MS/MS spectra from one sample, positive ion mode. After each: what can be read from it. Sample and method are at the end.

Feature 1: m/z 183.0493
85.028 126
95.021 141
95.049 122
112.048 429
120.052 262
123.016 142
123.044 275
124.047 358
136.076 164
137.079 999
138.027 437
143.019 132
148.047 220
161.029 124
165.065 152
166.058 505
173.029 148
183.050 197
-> Losses from the precursor: CH3NO to 138.027. Fragments with one fitting formula: 123.044 C7H7O2+, 95.049 C6H7O+, 85.028 C4H5O2+. tR 0.4 min.

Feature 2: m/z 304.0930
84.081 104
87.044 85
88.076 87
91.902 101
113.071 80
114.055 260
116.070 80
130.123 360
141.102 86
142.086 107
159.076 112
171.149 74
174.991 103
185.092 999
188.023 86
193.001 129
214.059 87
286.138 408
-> Fragments with one fitting formula: 142.086 C7H12NO2+, 130.123 C7H16NO+, 116.070 C5H10NO2+, 114.055 C5H8NO2+, 113.071 C5H9N2O+, 88.076 C4H10NO+, 87.044 C4H7O2+, 84.081 C5H10N+. tR 0.4 min.

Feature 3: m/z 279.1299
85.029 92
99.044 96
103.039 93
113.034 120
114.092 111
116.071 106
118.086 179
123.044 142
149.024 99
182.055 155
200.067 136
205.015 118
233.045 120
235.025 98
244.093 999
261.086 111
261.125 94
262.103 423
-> Losses from the precursor: NH3 to 262.103, H2O + NH3 to 244.093. Fragments with one fitting formula: 123.044 C7H7O2+, 118.086 C5H12NO2+, 116.071 C5H10NO2+, 114.092 C6H12NO+, 113.034 C4H5N2O2+, 103.039 C4H7O3+, 99.044 C5H7O2+, 85.029 C4H5O2+. tR 0.5 min.

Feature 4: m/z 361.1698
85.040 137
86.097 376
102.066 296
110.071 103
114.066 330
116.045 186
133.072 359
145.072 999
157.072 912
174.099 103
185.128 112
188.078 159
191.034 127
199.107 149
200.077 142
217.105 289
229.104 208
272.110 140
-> Fragments with one fitting formula: 114.066 C4H8N3O+, 110.071 C5H8N3+, 102.066 C3H8N3O+, 86.097 C5H12N+, 85.040 C3H5N2O+. Often a marker: 86.097 (leucine or isoleucine immonium); isomers are possible. tR 0.5 min.

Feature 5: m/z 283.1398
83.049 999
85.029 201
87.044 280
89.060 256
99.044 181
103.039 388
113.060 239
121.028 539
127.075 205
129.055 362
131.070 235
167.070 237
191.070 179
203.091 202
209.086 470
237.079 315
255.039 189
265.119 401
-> Fragments with one fitting formula: 131.070 C6H11O3+, 127.075 C7H11O2+, 103.039 C4H7O3+, 99.044 C5H7O2+, 89.060 C4H9O2+, 87.044 C4H7O2+, 83.049 C5H7O+. Often a marker: 89.060 (polyethylene glycol unit); isomers are possible. tR 0.6 min.

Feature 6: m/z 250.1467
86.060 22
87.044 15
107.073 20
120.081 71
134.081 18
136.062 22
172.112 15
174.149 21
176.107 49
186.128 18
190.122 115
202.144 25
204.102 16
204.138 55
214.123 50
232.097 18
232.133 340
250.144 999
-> Ion formula probably C14H20NO3+. tR 0.6 min.
Fragment ions: 86.060: C4H8NO+; 87.044: C4H7O2+; 120.081: C8H10N+; 134.081: C5H12NO3+; 172.112: C12H14N+; 176.107: C11H14NO+; 186.128: C13H16N+; 190.122: C12H16NO+; 204.102: C12H14NO2+; 204.138: C13H18NO+; 214.123: C14H16NO+; 232.133: C14H18NO2+; 250.144: C14H20NO3+ precursor

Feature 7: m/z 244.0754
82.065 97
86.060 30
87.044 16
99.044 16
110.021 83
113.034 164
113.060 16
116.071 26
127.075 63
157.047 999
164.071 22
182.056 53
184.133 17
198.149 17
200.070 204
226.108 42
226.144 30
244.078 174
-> Fragments with one fitting formula: 127.075 C7H11O2+, 113.034 C4H5N2O2+, 82.065 C5H8N+. tR 0.6 min.

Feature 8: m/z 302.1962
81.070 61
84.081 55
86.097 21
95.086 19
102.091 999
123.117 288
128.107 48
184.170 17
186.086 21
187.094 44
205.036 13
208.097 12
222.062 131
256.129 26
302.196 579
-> Tentatively CC1(C)CC(OC(=O)CCC(=O)O)CC(C)(C)N1CCO (C15H27NO5, [M+H]+). tR 0.7 min.
Fragment ions: 81.070: C6H9+; 84.081: C5H10N+; 102.091: C5H12NO+; 123.117: C9H15+; 128.107: C7H14NO+; 302.196: C15H28NO5+ precursor
Possible structures for C15H27NO5 [M+H]+ (probability): 55% CC1(C)CC(OC(=O)CCC(=O)O)CC(C)(C)N1CCO; 7% CC1(C)CC(O)CC(C)(C)N1CCOC(=O)CCC(=O)O; 3% CCON1C(C)(C)CC(OC(=O)CCC(=O)O)CC1(C)C; 35% none of these

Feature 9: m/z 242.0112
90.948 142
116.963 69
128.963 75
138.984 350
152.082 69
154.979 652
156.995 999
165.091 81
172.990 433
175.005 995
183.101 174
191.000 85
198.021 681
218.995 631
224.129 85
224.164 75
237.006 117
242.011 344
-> Reads as iron adduct ion (FeC8H12NO4+). tR 0.8 min.

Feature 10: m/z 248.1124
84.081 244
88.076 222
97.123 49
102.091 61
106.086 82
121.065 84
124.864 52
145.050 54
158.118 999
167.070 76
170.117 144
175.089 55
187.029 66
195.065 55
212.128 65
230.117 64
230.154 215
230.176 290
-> Fragments with one fitting formula: 170.117 C9H16NO2+, 158.118 C8H16NO2+, 106.086 C4H12NO2+, 102.091 C5H12NO+, 88.076 C4H10NO+, 84.081 C5H10N+. Often a marker: 84.081 (lysine or pipecolate immonium); isomers are possible. Candidate ion formulas, none certain: C10H18NO6+ (score 0.45, explains 58%). tR 0.9 min.

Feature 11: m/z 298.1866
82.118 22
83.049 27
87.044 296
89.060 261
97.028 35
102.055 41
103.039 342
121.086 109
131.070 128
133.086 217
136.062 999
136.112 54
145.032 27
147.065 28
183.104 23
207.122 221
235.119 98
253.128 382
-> C12H28NO7+; most likely C12H24O7 as [M+NH4]+. No structure assigned. A better scan would help confirm this. tR 1.0 min.
Fragment ions: 87.044: C4H7O2+; 89.060: C4H9O2+; 103.039: C4H7O3+; 121.086: C5H13O3+; 131.070: C6H11O3+; 133.086: C6H13O3+; 207.122: C9H19O5+; 253.128: C10H21O7+
Possible structures for C12H24O7 [M+NH4]+ (probability): 39% CCOC(=O)COCCOCCOCCOCCO; 61% none of these

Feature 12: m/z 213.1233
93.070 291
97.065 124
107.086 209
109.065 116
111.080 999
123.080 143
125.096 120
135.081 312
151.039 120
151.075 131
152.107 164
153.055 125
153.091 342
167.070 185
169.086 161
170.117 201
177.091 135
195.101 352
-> Ion formula probably C10H17N2O3+. The call may need more than this one scan. tR 1.2 min.
Fragment ions: 93.070: C7H9+; 97.065: C6H9O+; 107.086: C8H11+; 109.065: C7H9O+; 111.080: C7H11O+; 123.080: C8H11O+; 125.096: C8H13O+; 135.081: C9H11O+; 151.075: C9H11O2+; 152.107: C9H14NO+; 153.055: C8H9O3+; 153.091: C9H13O2+; 167.070: C9H11O3+; 169.086: C9H13O3+; 170.117: C9H16NO2+

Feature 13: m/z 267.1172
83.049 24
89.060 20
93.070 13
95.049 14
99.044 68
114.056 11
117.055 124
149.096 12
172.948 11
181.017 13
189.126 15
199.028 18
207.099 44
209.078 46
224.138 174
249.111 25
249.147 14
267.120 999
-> Fragments with one fitting formula: 149.096 C10H13O+, 117.055 C5H9O3+, 99.044 C5H7O2+, 95.049 C6H7O+, 93.070 C7H9+, 89.060 C4H9O2+, 83.049 C5H7O+. tR 1.3 min.

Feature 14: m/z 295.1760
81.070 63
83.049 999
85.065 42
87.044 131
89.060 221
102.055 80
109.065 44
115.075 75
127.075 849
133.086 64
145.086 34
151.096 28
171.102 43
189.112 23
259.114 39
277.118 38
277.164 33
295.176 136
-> C13H27O7+; most likely C13H26O7 as [M+H]+. No structure assigned. tR 1.3 min.
Fragment ions: 81.070: C6H9+; 83.049: C5H7O+; 85.065: C5H9O+; 87.044: C4H7O2+; 89.060: C4H9O2+; 109.065: C7H9O+; 115.075: C6H11O2+; 127.075: C7H11O2+; 133.086: C6H13O3+; 295.176: C13H27O7+ precursor

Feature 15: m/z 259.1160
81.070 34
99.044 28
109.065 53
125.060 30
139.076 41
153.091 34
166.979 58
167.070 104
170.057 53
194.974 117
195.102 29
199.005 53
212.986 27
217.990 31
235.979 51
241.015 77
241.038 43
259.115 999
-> Fragments with one fitting formula: 153.091 C9H13O2+, 139.076 C8H11O2+, 109.065 C7H9O+, 99.044 C5H7O2+, 81.070 C6H9+. tR 1.5 min.

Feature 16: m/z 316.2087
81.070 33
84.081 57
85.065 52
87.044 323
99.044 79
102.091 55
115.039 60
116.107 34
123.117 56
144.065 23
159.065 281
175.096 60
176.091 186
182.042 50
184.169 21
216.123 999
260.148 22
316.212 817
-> Fragments with one fitting formula: 123.117 C9H15+, 115.039 C5H7O3+, 102.091 C5H12NO+, 99.044 C5H7O2+, 87.044 C4H7O2+, 85.065 C5H9O+, 84.081 C5H10N+. tR 1.5 min.

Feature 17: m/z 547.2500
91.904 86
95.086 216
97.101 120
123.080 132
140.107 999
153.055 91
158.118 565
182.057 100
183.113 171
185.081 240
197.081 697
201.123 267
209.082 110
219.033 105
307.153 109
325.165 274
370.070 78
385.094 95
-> Fragments with one fitting formula: 158.118 C8H16NO2+, 153.055 C8H9O3+, 140.107 C8H14NO+, 123.080 C8H11O+, 97.101 C7H13+, 95.086 C7H11+. tR 2.0 min.

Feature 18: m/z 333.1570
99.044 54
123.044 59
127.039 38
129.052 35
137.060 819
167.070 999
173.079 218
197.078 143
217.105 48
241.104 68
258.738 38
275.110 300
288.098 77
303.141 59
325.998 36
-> Fragments with one fitting formula: 123.044 C7H7O2+, 99.044 C5H7O2+. tR 2.0 min.

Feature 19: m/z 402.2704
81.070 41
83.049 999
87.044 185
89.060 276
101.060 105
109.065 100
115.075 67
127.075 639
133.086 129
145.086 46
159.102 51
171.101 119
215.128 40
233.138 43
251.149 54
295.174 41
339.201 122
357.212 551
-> Losses from the precursor: C2H7N to 357.212. Fragments with one fitting formula: 159.102 C8H15O3+, 133.086 C6H13O3+, 127.075 C7H11O2+, 115.075 C6H11O2+, 109.065 C7H9O+, 101.060 C5H9O2+, 89.060 C4H9O2+, 87.044 C4H7O2+, 83.049 C5H7O+. Often a marker: 89.060 (polyethylene glycol unit); isomers are possible. tR 2.1 min.

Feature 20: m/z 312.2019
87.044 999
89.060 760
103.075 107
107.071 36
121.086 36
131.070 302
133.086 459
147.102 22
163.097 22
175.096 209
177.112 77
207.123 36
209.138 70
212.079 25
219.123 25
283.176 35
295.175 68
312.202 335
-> C13H30NO7+; most likely C13H26O7 as [M+NH4]+. No structure assigned. tR 2.5 min.
Fragment ions: 87.044: C4H7O2+; 89.060: C4H9O2+; 103.075: C5H11O2+; 131.070: C6H11O3+; 133.086: C6H13O3+; 177.112: C8H17O4+; 209.138: C9H21O5+; 295.175: C13H27O7+; 312.202: C13H30NO7+ precursor
Possible structures for C13H26O7 [M+NH4]+ (probability): 29% COCCOCCOCCOCCOCCC(=O)OC; 4% OCCOCCOCCOCCOCCOCC1CO1; 4% COCCOCCOCCOCCOCCOCC=O; 63% none of these

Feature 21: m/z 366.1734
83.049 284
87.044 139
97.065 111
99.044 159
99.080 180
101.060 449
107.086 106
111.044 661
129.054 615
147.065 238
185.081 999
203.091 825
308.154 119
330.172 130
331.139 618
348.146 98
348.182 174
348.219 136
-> Fragments with one fitting formula: 129.054 C6H9O3+, 111.044 C6H7O2+, 107.086 C8H11+, 101.060 C5H9O2+, 99.080 C6H11O+, 99.044 C5H7O2+, 97.065 C6H9O+, 87.044 C4H7O2+, 83.049 C5H7O+. Candidate ion formulas, none certain: C13H29NNaO9+ (score 0.09, explains 72%). tR 2.9 min.

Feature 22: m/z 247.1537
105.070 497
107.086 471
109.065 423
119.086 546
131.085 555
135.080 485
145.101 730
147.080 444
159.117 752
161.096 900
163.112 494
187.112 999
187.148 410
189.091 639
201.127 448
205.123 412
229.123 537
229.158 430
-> Composition C12H23O5+; not identified further. Another ion of the same compound would help confirm this. tR 3.3 min.
Fragment ions: 105.070: C8H9+; 107.086: C8H11+; 109.065: C7H9O+; 119.086: C9H11+; 131.085: C10H11+; 135.080: C9H11O+; 145.101: C11H13+; 147.080: C10H11O+; 161.096: C11H13O+; 163.112: C11H15O+

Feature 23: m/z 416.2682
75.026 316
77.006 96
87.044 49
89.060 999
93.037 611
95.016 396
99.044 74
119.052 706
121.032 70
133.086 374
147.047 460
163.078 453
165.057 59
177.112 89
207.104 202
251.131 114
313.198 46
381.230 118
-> Losses from the precursor: H2O + NH3 to 381.230. Fragments with one fitting formula: 133.086 C6H13O3+, 99.044 C5H7O2+, 89.060 C4H9O2+. Often a marker: 133.086 (polyethylene glycol unit), 89.060 (polyethylene glycol unit); isomers are possible. tR 3.4 min.

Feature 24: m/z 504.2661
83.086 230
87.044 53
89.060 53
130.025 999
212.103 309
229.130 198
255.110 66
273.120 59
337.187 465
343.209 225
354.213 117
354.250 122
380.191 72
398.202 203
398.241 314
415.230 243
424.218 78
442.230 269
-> Fragments with one fitting formula: 89.060 C4H9O2+, 87.044 C4H7O2+, 83.086 C6H11+. tR 3.4 min.

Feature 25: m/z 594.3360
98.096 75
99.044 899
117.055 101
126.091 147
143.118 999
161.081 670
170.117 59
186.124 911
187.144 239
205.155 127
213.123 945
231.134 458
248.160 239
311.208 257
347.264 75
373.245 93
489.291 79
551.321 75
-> Fragments with one fitting formula: 161.081 C7H13O4+, 143.118 C7H15N2O+, 126.091 C7H12NO+, 117.055 C5H9O3+, 99.044 C5H7O2+, 98.096 C6H12N+. tR 3.4 min.

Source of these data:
Study organism: Homo sapiens
Instrument: Q Exactive
This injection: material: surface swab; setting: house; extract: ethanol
Data set: Homechem LCMS data
